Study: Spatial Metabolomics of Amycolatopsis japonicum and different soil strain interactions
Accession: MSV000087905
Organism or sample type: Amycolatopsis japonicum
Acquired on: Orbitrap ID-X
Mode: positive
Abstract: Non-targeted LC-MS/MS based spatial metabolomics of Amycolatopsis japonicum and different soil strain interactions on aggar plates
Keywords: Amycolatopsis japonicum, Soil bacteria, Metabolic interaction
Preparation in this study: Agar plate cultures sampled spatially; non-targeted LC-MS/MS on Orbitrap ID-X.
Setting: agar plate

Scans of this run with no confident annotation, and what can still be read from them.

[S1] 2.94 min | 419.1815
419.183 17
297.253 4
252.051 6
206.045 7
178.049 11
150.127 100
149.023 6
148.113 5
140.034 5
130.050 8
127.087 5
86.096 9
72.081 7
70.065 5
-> Tentative formulas, best first: C21H27N2O7+ (score 0.68, explains 73%). If right, neutral C21H26N2O7, [M+H]+. Assuming C21H27N2O7+: fragment formulas: 252.051 C11H10NO6+, 206.045 C10H8NO4+, 178.049 C9H8NO3+, 150.127 C10H16N+, 149.023 C8H5O3+, 140.034 C6H6NO3+, 130.050 C5H8NO3+, 127.087 C6H11N2O+, 86.096 C5H12N+, 72.081 C4H10N+, 70.065 C4H8N+.

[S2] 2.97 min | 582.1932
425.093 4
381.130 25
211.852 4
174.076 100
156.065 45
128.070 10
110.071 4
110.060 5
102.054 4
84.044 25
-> Tentative formulas, best first: C25H32N3O13+ (score 0.68, explains 90%). If right, neutral C25H31N3O13, [M+H]+. Assuming C25H32N3O13+: assigned ions: 381.130 C17H21N2O8+, 174.076 C7H12NO4+, 156.065 C7H10NO3+, 128.070 C6H10NO2+, 110.071 C5H8N3+, 110.060 C6H8NO+, 84.044 C4H6NO+.

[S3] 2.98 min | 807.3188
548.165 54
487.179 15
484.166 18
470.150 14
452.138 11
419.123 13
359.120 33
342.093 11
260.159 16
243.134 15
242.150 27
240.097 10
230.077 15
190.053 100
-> Unknown.

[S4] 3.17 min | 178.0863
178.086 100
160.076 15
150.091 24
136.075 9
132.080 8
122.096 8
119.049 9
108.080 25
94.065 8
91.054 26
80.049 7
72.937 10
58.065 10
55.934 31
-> The ion is C10H12NO2+.
Peak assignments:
178.086 C10H12NO2+ precursor
160.076 C10H10NO+
150.091 C9H12NO+
136.075 C8H10NO+
132.080 C9H10N+
122.096 C8H12N+
119.049 C8H7O+
108.080 C7H10N+
94.065 C6H8N+
91.054 C7H7+
80.049 C5H6N+
58.065 C3H8N+

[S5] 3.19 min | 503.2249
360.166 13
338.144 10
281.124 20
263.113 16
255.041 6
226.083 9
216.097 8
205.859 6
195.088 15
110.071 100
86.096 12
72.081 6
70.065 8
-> Tentative composition C23H31N6O7+.
Peak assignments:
360.166 C17H22N5O4+
338.144 C14H20N5O5+
281.124 C12H17N4O4+
263.113 C12H15N4O3+
216.097 C8H14N3O4+
195.088 C8H11N4O2+
110.071 C5H8N3+
86.096 C5H12N+
72.081 C4H10N+
70.065 C4H8N+

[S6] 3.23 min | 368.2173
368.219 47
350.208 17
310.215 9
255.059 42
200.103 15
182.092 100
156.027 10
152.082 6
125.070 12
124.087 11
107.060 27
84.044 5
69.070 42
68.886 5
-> Low-mass fragments fit 152.082 C7H10N3O+, 125.070 C6H9N2O+, 124.087 C6H10N3+, 107.060 C6H7N2+, 69.070 C5H9+.

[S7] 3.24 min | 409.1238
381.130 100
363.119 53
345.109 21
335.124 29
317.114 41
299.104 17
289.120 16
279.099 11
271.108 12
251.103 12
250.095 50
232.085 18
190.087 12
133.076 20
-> Low-mass fragments fit 133.076 C8H9N2+.

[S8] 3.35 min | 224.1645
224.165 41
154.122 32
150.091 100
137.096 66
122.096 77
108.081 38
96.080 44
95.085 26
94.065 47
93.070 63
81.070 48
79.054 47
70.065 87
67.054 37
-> Tentative composition C13H22NO2+.
Peak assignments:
224.165 C13H22NO2+ precursor
154.122 C9H16NO+
150.091 C9H12NO+
137.096 C9H13O+
122.096 C8H12N+
108.081 C7H10N+
96.080 C6H10N+
95.085 C7H11+
94.065 C6H8N+
93.070 C7H9+
81.070 C6H9+
79.054 C6H7+
70.065 C4H8N+
67.054 C5H7+

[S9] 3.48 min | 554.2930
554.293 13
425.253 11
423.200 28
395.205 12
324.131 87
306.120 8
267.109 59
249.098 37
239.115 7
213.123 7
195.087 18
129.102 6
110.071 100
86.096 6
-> Low-mass fragments fit 129.102 C6H13N2O+, 110.071 C5H8N3+, 86.096 C5H12N+.

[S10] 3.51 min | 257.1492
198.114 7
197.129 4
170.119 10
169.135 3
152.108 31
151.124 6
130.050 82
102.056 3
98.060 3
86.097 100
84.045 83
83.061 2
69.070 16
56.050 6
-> Tentative composition C12H21N2O4+. This ion alone may not settle the call.
Peak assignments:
197.129 C10H17N2O2+
152.108 C9H14NO+
151.124 C9H15N2+
130.050 C5H8NO3+
86.097 C5H12N+
84.045 C4H6NO+
69.070 C5H9+
56.050 C3H6N+

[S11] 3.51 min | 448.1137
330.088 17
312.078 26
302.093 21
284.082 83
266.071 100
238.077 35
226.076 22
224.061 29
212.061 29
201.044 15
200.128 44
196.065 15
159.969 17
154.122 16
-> Low-mass fragments fit 154.122 C9H16NO+.

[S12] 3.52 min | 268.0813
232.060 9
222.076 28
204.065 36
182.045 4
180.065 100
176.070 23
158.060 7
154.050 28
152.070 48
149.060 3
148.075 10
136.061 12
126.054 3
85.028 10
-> [M+H]+ of C12H13NO6; a weak lead is O=C(O)CCc1cc(O)c2n(c1=O)C(C(=O)O)CC2 or something close to it.
Peak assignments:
232.060 C12H10NO4+
222.076 C11H12NO4+
204.065 C11H10NO3+
182.045 C8H8NO4+
180.065 C9H10NO3+
176.070 C10H10NO2+
158.060 C10H8NO+
154.050 C7H8NO3+
152.070 C8H10NO2+
148.075 C9H10NO+
85.028 C4H5O2+
Structure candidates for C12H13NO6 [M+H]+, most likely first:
O=C(O)CCc1cc(O)c2n(c1=O)C(C(=O)O)CC2, p=39%
other, p=61%

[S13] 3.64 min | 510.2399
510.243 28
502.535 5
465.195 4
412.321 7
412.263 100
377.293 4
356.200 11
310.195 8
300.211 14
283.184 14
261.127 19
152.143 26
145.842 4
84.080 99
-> Precursor loses H3PO4 to 412.263. Low-mass fragments fit 152.143 C10H18N+, 84.080 C5H10N+.

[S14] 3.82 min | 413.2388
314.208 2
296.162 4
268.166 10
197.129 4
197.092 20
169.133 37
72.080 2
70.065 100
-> Low-mass fragments fit 169.133 C9H17N2O+, 70.065 C4H8N+. Tentative formulas, best first: C19H33N4O6+ (score 0.30, explains 90%).

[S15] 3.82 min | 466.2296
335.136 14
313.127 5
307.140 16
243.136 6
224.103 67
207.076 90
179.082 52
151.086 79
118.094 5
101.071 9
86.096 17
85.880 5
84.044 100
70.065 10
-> Tentative composition C21H32N5O7+.
Peak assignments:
313.127 C15H21O7+
307.140 C14H19N4O4+
224.103 C10H14N3O3+
207.076 C10H11N2O3+
179.082 C9H11N2O2+
151.086 C8H11N2O+
101.071 C4H9N2O+
86.096 C5H12N+
84.044 C4H6NO+
70.065 C4H8N+

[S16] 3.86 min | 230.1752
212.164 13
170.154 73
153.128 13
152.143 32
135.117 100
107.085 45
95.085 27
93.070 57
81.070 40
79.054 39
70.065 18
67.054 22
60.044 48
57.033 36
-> Tentative composition C12H24NO3+. This spectrum alone may not be enough to confirm it.
Peak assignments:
212.164 C12H22NO2+
170.154 C10H20NO+
153.128 C10H17O+
152.143 C10H18N+
135.117 C10H15+
107.085 C8H11+
95.085 C7H11+
93.070 C7H9+
81.070 C6H9+
79.054 C6H7+
70.065 C4H8N+
67.054 C5H7+
60.044 C2H6NO+
57.033 C3H5O+

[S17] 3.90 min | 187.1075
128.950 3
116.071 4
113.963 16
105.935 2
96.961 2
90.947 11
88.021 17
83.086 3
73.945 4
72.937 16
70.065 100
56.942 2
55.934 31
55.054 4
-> Tentative composition C8H15N2O3+. This spectrum alone may not be enough to confirm it.
Peak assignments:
116.071 C5H10NO2+
70.065 C4H8N+
55.054 C4H7+
Structure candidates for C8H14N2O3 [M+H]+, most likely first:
H-pro-ala-oh, CC(NC(=O)C1CCCN1)C(=O)O, p=30%
other, p=70%

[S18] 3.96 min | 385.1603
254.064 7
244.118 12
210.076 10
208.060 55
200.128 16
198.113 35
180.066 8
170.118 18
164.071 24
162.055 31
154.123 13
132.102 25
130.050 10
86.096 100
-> Low-mass fragments fit 170.118 C9H16NO2+, 154.123 C9H16NO+, 132.102 C6H14NO2+, 130.050 C5H8NO3+, 86.096 C5H12N+. Tentative formulas, best first: C17H25N2O8+ (score 0.47, explains 82%).

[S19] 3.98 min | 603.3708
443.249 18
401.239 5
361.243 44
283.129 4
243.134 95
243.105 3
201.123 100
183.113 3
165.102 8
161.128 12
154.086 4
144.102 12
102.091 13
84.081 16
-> Likely CC(=O)NCCCCCN(O)C(=O)CCC(=O)NCCCCCN(O)C(=O)CCC(=O)NCCCCCN(O)C(C)=O or a close isomer (C27H50N6O9, [M+H]+). Class: Fatty Acyls.
Peak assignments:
443.249 C20H35N4O7+
401.239 C18H33N4O6+
361.243 C16H33N4O5+
243.134 C11H19N2O4+
201.123 C9H17N2O3+
165.102 C9H13N2O+
161.128 C7H17N2O2+
144.102 C7H14NO2+
102.091 C5H12NO+
84.081 C5H10N+
Structure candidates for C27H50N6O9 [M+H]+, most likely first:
CC(=O)NCCCCCN(O)C(=O)CCC(=O)NCCCCCN(O)C(=O)CCC(=O)NCCCCCN(O)C(C)=O, p=19%
other, p=81%

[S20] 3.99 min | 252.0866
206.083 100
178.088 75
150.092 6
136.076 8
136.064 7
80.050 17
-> Tentative composition C12H14NO5+.

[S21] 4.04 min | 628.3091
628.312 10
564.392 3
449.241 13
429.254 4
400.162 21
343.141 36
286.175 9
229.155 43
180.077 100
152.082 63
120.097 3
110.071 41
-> Low-mass fragments fit 152.082 C7H10N3O+, 110.071 C5H8N3+.

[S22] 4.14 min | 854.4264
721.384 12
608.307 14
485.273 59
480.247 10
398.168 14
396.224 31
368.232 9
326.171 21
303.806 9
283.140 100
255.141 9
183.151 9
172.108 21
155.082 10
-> Low-mass fragments fit 172.108 C7H14N3O2+.

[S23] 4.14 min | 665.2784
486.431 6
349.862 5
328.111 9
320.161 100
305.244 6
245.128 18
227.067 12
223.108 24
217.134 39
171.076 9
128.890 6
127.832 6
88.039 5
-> Low-mass fragments fit 171.076 C7H11N2O3+, 88.039 C3H6NO2+.

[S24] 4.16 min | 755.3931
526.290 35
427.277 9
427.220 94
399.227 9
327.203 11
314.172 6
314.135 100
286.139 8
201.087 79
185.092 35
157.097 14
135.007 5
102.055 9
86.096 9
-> Low-mass fragments fit 157.097 C7H13N2O2+, 102.055 C4H8NO2+, 86.096 C5H12N+.

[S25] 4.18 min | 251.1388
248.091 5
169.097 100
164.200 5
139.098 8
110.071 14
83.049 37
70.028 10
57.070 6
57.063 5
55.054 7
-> Tentative composition C13H19N2O3+.
Peak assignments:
169.097 C8H13N2O2+
83.049 C5H7O+
70.028 C3H4NO+
57.070 C4H9+
55.054 C4H7+
Structure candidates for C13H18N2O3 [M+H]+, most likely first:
Bohemamine D, CC(C)=CC(=O)NC1=CC(=O)C2(O)CCC(C)N12, p=11%
other, p=89%

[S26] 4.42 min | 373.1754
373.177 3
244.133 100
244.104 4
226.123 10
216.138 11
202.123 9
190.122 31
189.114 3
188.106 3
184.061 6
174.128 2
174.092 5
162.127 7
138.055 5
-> Ion C20H25N2O5+, likely [M+H]+ of C20H24N2O5; structure open.
Peak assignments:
373.177 C20H25N2O5+ precursor
244.133 C15H18NO2+
226.123 C15H16NO+
216.138 C14H18NO+
202.123 C13H16NO+
190.122 C12H16NO+
184.061 C8H10NO4+
174.092 C11H12NO+
162.127 C11H16N+
138.055 C7H8NO2+

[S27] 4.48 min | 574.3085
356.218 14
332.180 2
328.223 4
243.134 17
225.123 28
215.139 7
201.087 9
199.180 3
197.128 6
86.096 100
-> Low-mass fragments fit 86.096 C5H12N+.

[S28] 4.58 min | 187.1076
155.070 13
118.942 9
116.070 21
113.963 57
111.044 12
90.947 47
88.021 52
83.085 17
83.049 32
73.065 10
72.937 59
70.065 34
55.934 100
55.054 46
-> Tentative composition C8H15N2O3+. This spectrum alone may not be enough to confirm it. Much of the strong signal is not assigned to this ion.

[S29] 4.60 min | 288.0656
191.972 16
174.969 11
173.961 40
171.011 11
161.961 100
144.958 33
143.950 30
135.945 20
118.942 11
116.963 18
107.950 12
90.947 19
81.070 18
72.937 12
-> Low-mass fragments fit 81.070 C6H9+.
